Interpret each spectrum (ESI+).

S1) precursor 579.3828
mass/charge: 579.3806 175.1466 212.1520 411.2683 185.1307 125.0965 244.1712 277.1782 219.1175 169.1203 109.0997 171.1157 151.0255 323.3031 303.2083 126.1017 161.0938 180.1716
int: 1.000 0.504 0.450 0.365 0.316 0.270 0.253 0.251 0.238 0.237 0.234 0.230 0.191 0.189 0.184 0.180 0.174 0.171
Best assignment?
Ion formula probably C40H51O3+. Another ion of the same compound would help confirm this. Retention time: 405 s.

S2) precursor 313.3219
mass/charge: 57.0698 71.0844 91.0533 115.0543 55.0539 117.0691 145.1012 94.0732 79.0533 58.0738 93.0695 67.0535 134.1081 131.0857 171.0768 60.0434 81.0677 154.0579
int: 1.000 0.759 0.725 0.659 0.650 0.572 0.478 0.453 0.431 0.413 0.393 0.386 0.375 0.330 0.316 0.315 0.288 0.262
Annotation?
Ion formula probably C19H41N2O+. This scan alone may not settle the call. Retention time: 404 s.

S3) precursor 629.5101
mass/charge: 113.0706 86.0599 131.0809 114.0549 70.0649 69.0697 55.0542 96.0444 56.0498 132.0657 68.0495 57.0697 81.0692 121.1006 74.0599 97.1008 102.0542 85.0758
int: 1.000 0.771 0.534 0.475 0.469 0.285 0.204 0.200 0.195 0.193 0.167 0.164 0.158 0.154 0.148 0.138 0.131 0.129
ann: [C5H9N2O+] [C4H8NO+] [C5H11N2O2+] [C5H8NO2+] [C4H8N+] [C5H9+] [C4H7+] [C5H6NO+] [C3H6N+] [C5H10NO3+] [C4H6N+] [C4H9+] [C6H9+] [C9H13+] [C3H8NO+] [C7H13+] [C4H8NO2+] [C4H9N2+]
What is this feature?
The ion is C35H69N2O7+. This scan alone may not settle the call. (p = 0.96). Retention time: 382 s.

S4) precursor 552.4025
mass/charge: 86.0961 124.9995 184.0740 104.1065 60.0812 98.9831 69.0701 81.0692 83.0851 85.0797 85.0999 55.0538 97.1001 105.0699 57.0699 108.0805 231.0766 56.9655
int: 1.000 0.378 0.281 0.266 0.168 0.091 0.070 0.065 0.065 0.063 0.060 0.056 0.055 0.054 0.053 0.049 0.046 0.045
ann: [C5H12N+] [C2H6O4P+] [C5H15NO4P+] [C5H14NO+] [C3H10N+] - [C5H9+] [C6H9+] [C6H11+] - - [C4H7+] - [C8H9+] [C4H9+] [C7H10N+] - -
What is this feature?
A weak lead: LPC 20:0, C28H58NO7P, [M+H]+. (p = 0.59). Retention time: 347 s.

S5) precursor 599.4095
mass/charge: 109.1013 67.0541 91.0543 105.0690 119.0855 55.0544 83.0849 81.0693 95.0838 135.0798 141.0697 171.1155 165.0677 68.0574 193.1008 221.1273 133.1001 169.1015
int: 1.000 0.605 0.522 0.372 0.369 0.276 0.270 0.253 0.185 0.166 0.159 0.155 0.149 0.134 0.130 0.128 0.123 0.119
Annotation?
By mass alone: 169.1015 C13H13+, 141.0697 C11H9+, 119.0855 C9H11+, 109.1013 C8H13+, 105.0690 C8H9+, 91.0543 C7H7+, 83.0849 C6H11+, 81.0693 C6H9+, 67.0541 C5H7+, 55.0544 C4H7+. Often a marker: 91.0543 (benzyl or tropylium); isomers are possible. Retention time: 430 s.

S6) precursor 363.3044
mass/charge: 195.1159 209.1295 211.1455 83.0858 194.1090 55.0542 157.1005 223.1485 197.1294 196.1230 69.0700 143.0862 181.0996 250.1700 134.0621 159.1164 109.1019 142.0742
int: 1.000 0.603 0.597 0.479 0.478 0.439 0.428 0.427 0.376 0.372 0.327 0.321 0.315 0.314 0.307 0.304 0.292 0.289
ann: [C15H15+ (loss of C12H24)] - - [C6H11+] [C15H14+•] [C4H7+] [C12H13+] [C17H19+ (loss of C10H20)] - - [C5H9+] [C11H11+] - [C19H22+•] - [C12H15+] [C8H13+] -
What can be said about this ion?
Ion formula probably C27H39+. This scan alone may not settle the call. (p = 0.77). Retention time: 465 s.

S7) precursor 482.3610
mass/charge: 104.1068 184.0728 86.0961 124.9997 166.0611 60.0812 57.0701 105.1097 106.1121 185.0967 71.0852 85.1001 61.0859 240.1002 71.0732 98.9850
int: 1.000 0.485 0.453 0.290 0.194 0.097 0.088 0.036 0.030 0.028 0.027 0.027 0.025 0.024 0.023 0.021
ann: [C5H14NO+] [C5H15NO4P+] [C5H12N+] [C2H6O4P+] - [C3H10N+] [C4H9+] - - - - - - - - -
Identity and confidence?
Likely formula C24H52NO6P ([M+H]+, ion C24H53NO6P+). Likely class: Glycerophospholipids. (p = 0.94). Retention time: 113 s.

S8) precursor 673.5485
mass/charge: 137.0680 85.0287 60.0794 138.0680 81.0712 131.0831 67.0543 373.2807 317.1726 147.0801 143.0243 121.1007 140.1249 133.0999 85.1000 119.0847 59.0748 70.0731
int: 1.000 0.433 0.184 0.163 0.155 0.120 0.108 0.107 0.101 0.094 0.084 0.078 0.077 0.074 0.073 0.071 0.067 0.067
ann: [C5H10N2NaO+] [C4H5O2+] - [C8H10O2+•] - - [C5H7+] [C21H38N2NaO2+] [C17H26NaO4+] [C10H11O+] - [C9H13+] - - - [C9H11+] - -
Best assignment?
Likely formula C39H74N2O5 ([M+Na]+, ion C39H74N2NaO5+). Likely class: Carboxylic acids and derivatives. This scan alone may not settle the call. (p = 0.85). Retention time: 485 s.
Chance of each structure for C39H74N2O5 [M+Na]+: CCCCCCCCC=CCCCCCCCC(=O)OC(CCCCCCCC)CCCCCCC(=O)NC(CCCN)C(=O)O (0.15); something else (0.85)

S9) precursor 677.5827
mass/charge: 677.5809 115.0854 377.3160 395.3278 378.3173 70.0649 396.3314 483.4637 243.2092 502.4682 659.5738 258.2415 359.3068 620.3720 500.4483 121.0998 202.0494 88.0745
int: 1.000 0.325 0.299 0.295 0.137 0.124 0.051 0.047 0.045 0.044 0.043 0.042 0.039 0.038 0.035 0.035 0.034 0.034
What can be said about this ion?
Losses from the precursor: H2O to 659.5738. By mass alone: 70.0649 C4H8N+. Often a marker: 70.0649 (proline immonium); isomers are possible. Retention time: 490 s.

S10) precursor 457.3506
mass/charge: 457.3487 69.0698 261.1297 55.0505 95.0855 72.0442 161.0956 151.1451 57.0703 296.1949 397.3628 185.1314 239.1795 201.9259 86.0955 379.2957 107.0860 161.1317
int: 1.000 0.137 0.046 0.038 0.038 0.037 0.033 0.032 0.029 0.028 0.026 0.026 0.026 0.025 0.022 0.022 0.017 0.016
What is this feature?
By mass alone: 161.1317 C12H17+, 107.0860 C8H11+, 95.0855 C7H11+, 86.0955 C5H12N+, 72.0442 C3H6NO+, 69.0698 C5H9+, 57.0703 C4H9+. Retention time: 375 s.

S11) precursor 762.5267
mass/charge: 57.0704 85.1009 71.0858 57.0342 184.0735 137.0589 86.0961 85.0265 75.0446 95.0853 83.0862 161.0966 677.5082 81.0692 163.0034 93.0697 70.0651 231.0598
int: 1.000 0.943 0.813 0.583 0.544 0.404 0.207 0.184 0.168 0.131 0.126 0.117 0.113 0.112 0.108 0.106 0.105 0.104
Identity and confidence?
By mass alone: 95.0853 C7H11+, 93.0697 C7H9+, 86.0961 C5H12N+, 85.1009 C6H13+, 83.0862 C6H11+, 81.0692 C6H9+, 75.0446 C3H7O2+, 71.0858 C5H11+, 70.0651 C4H8N+, 57.0704 C4H9+, 57.0342 C3H5O+. Retention time: 489 s.

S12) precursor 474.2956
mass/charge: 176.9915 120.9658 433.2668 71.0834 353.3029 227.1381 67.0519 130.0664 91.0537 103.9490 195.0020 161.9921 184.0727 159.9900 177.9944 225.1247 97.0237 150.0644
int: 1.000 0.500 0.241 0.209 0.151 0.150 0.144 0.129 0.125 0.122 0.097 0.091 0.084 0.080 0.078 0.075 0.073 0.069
ann: [C3H7NaO5P+] - [C20H43NaO6P+ (loss of C2H3N)] - [C20H42NaO3+ (loss of C2H4NO3P)] - - - [C7H7+] - [C3H9NaO6P+] [C2H6NNaO4P+] - - - - - -
Best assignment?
Ion formula probably C22H46NNaO6P+. (p = 0.84). Retention time: 218 s.

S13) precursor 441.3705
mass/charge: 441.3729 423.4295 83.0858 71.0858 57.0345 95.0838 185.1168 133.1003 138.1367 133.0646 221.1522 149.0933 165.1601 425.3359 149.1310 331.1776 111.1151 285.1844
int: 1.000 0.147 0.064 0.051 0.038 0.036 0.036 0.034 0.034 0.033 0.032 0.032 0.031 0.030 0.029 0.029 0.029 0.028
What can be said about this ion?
By mass alone: 133.1003 C10H13+, 83.0858 C6H11+, 71.0858 C5H11+. Retention time: 493 s.

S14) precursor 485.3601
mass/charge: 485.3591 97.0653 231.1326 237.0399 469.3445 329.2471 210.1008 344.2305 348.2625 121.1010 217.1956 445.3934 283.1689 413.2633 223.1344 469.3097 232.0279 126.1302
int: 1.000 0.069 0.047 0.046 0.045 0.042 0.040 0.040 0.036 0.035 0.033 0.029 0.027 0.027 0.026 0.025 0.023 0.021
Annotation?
By mass alone: 121.1010 C9H13+, 97.0653 C6H9O+. Retention time: 468 s.

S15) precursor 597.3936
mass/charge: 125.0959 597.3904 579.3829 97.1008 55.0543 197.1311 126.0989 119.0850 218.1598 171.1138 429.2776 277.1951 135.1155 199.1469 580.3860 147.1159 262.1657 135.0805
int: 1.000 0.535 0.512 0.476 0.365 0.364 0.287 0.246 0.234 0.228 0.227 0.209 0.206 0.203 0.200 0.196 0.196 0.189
ann: [C8H13O+] [precursor] [C40H51O3+ (loss of H2O)] [C7H13+] [C4H7+] - - [C9H11+] - - [C30H37O2+ (loss of C10H16O2)] [C21H25+] - [C15H19+] - [C11H15+] - [C9H11O+]
Identity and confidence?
Ion formula probably C40H53O4+. Likely class: Prenol lipids. (p = 0.76). Retention time: 403 s.

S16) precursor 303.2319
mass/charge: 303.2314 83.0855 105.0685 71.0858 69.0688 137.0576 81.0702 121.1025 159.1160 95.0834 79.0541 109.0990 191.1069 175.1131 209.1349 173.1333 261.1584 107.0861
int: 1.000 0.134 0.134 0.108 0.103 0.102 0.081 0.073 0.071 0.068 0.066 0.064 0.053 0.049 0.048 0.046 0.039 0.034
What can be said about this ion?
The ion is C20H31O2+. Retention time: 442 s.

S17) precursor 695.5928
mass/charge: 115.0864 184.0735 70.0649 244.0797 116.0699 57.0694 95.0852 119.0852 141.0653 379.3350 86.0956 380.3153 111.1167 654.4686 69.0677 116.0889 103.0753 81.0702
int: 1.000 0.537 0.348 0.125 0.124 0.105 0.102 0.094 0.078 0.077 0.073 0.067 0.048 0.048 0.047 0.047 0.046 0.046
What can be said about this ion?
By mass alone: 141.0653 C6H9N2O2+, 119.0852 C9H11+, 116.0699 C5H10NO2+, 115.0864 C5H11N2O+, 95.0852 C7H11+, 86.0956 C5H12N+, 70.0649 C4H8N+, 57.0694 C4H9+. Often a marker: 70.0649 (proline immonium); isomers are possible. Tentative formulas, best first: C41H79N2O6+, score 0.23. Retention time: 488 s.

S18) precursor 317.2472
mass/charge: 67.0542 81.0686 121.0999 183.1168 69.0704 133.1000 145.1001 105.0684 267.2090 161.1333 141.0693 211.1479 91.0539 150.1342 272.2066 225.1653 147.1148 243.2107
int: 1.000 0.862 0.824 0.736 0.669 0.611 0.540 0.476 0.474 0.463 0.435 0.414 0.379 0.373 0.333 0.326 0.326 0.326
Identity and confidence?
By mass alone: 161.1333 C12H17+, 91.0539 C7H7+, 69.0704 C5H9+, 67.0542 C5H7+. Often a marker: 91.0539 (benzyl or tropylium); isomers are possible. Retention time: 343 s.

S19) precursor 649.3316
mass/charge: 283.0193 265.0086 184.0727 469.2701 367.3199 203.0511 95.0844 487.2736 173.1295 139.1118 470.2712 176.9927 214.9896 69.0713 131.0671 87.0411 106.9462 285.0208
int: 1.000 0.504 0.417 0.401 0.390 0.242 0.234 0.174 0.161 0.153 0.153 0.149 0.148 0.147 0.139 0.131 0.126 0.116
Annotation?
Losses from the precursor: C6H12O6 to 469.2701. By mass alone: 139.1118 C9H15O+. Retention time: 290 s.

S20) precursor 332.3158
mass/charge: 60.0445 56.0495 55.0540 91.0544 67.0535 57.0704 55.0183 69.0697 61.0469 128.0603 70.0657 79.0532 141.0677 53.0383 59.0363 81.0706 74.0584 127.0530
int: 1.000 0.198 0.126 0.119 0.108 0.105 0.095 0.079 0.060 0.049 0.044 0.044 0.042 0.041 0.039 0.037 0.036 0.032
ann: [C2H6NO+] [C3H6N+] [C4H7+] [C7H7+] [C5H7+] [C4H9+] [C3H3O+] [C5H9+] - - [C4H8N+] [C6H7+] - [C4H5+] - - - -
Which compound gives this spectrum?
The ion is C19H42NO3+. This scan alone may not settle the call. (p = 0.93). Retention time: 62 s.

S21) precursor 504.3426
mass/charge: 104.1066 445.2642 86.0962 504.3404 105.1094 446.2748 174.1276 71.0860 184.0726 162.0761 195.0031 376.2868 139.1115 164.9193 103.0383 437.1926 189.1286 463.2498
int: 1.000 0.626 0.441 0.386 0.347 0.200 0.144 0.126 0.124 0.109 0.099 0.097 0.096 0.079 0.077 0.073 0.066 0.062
ann: [C5H14NO+] - [C5H12N+] [precursor] - - [C12H16N+] [C5H11+] - - [C3H9NaO6P+] - [C9H15O+] - [C4H7O3+] - - -
Best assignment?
A weak lead: LPC O-16:0, C24H52NO6P, [M+Na]+. (p = 0.58). Retention time: 114 s.

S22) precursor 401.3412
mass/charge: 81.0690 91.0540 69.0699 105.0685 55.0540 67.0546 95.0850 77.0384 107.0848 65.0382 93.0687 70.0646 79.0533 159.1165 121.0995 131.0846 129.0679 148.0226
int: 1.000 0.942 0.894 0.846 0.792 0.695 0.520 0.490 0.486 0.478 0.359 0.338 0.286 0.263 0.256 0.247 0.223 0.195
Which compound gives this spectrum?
By mass alone: 159.1165 C12H15+, 131.0846 C10H11+, 107.0848 C8H11+, 95.0850 C7H11+, 91.0540 C7H7+, 81.0690 C6H9+, 79.0533 C6H7+, 77.0384 C6H5+, 70.0646 C4H8N+, 69.0699 C5H9+, 67.0546 C5H7+, 65.0382 C5H5+, 55.0540 C4H7+. Often a marker: 91.0540 (benzyl or tropylium), 70.0646 (proline immonium); isomers are possible. Retention time: 56 s.

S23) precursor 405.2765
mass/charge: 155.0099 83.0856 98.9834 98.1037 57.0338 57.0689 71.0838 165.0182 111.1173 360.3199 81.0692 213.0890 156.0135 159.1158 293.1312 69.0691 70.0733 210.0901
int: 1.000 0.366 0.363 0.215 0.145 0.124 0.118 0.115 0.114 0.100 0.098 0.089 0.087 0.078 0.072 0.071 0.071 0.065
ann: [C3H8O5P+] [C6H11+] [H4O4P+] - [C3H5O+] [C4H9+] - - [C8H15+] - [C6H9+] [C7H18O5P+ (loss of C14H24)] - [C12H15+] - [C5H9+] - -
Annotation?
Likely formula C21H41O5P ([M+H]+, ion C21H42O5P+). (p = 0.79). Retention time: 451 s.
Chance of each structure for C21H41O5P [M+H]+: 1-o-(9z-octadecenyl)-glycero-2,3-cyclic-phosphate, CCCCCCCCC=CCCCCCCCCOCC1COP(=O)(O)O1 (0.20); octadec-1-enyl oxiran-2-ylmethyl hydrogen phosphate, CCCCCCCCCCCCCCCCC=COP(=O)(O)OCC1CO1 (0.10); something else (0.70)

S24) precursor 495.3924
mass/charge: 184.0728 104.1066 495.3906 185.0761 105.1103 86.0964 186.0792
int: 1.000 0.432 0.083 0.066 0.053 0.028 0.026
ann: [C5H15NO4P+] [C5H14NO+] [precursor] - - - -
Which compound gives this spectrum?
Ion formula probably C25H56N2O5P+. (p = 0.68). Retention time: 81 s.

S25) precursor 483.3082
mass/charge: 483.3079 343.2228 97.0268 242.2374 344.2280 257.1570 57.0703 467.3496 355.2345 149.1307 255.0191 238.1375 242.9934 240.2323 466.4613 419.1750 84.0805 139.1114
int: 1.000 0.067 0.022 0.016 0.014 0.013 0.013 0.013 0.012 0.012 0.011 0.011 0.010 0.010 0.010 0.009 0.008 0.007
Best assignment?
By mass alone: 84.0805 C5H10N+, 57.0703 C4H9+. Retention time: 463 s.

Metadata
Species: Tunicata
Mass spectrometer: 6545 Q-TOF LC/MS
Study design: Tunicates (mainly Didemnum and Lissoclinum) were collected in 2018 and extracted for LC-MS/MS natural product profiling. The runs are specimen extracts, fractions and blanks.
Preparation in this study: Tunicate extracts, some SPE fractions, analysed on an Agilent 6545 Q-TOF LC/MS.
Method: Agilent 6545 Q-TOF LC/MS
Material: tunicate
Dataset: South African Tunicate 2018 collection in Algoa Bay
